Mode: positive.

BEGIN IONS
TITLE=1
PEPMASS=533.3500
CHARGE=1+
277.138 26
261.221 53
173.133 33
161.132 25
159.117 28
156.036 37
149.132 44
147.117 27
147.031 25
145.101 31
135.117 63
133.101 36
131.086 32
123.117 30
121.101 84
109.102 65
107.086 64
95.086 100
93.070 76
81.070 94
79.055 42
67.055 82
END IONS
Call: Low-mass fragments fit 173.133 C13H17+, 161.132 C12H17+, 159.117 C12H15+, 149.132 C11H17+, 131.086 C10H11+, 109.102 C8H13+, 107.086 C8H11+, 95.086 C7H11+, 93.070 C7H9+, 81.070 C6H9+, 79.055 C6H7+, 67.055 C5H7+. RT 5.7 min.

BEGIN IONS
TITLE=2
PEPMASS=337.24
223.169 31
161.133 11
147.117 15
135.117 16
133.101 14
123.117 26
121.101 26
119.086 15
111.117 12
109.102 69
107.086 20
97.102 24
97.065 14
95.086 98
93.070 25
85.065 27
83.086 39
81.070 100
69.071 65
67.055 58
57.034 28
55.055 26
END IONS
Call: Low-mass fragments fit 161.133 C12H17+, 119.086 C9H11+, 111.117 C8H15+, 109.102 C8H13+, 107.086 C8H11+, 97.102 C7H13+, 97.065 C6H9O+, 95.086 C7H11+, 93.070 C7H9+, 85.065 C5H9O+, 83.086 C6H11+, 81.070 C6H9+, 69.071 C5H9+, 67.055 C5H7+. RT 5.7 min.

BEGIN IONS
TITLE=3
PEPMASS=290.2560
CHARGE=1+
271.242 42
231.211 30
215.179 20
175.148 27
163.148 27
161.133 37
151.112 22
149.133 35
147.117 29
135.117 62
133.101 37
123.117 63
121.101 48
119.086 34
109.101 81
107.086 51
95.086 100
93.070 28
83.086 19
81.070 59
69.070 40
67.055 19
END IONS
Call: Tentative composition C20H33O+. The selected precursor is its M+1 isotope peak. (p = 0.81). RT 5.7 min.

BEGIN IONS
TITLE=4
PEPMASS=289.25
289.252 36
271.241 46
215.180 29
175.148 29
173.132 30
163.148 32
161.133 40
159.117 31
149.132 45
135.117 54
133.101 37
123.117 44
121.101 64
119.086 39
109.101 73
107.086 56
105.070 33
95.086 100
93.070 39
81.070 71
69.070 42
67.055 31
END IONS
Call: Low-mass fragments fit 109.101 C8H13+, 95.086 C7H11+, 81.070 C6H9+, 69.070 C5H9+, 67.055 C5H7+. RT 5.7 min.

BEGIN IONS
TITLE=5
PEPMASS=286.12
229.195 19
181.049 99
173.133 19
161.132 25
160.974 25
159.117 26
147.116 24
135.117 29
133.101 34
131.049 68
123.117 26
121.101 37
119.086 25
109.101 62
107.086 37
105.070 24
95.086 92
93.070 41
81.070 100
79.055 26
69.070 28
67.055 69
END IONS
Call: Low-mass fragments fit 173.133 C13H17+, 161.132 C12H17+, 159.117 C12H15+, 119.086 C9H11+, 109.101 C8H13+, 107.086 C8H11+, 105.070 C8H9+, 95.086 C7H11+, 93.070 C7H9+, 81.070 C6H9+, 79.055 C6H7+, 69.070 C5H9+, 67.055 C5H7+. RT 5.7 min.

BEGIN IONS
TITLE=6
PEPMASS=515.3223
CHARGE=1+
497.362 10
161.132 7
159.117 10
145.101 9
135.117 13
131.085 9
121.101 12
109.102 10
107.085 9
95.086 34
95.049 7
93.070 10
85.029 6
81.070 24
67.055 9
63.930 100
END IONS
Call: Low-mass fragments fit 161.132 C12H17+, 159.117 C12H15+, 131.085 C10H11+, 109.102 C8H13+, 107.085 C8H11+, 95.086 C7H11+, 95.049 C6H7O+, 93.070 C7H9+, 85.029 C4H5O2+, 81.070 C6H9+, 67.055 C5H7+. RT 5.7 min.

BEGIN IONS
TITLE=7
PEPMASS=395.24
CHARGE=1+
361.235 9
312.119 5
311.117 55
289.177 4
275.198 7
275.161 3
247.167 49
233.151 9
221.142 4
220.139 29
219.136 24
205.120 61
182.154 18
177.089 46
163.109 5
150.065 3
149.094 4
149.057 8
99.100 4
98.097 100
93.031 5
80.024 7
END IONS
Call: Low-mass fragments fit 98.097 C6H12N+, 80.024 C3H2N3+. RT 5.7 min.

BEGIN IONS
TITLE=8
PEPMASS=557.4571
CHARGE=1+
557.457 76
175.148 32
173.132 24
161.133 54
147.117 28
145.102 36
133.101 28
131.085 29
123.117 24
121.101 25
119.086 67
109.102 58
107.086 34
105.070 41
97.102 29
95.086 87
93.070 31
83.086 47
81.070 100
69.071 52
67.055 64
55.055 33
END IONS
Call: Low-mass fragments fit 173.132 C13H17+, 161.133 C12H17+, 131.085 C10H11+, 119.086 C9H11+, 109.102 C8H13+, 107.086 C8H11+, 105.070 C8H9+, 97.102 C7H13+, 95.086 C7H11+, 93.070 C7H9+, 83.086 C6H11+, 81.070 C6H9+, 69.071 C5H9+, 67.055 C5H7+. RT 5.7 min.

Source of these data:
Species: Euphorbiaceae
Acquired on: Q-Exactive Plus
Preparation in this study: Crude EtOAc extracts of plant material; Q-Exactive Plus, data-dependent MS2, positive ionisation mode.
Extract: ethyl acetate
Setting: New Caledonia
Material: plant crude extract
Method: Q-Exactive Plus, ddMS2, positive mode
Data set: New Caledonian Euphorbiaceae part1
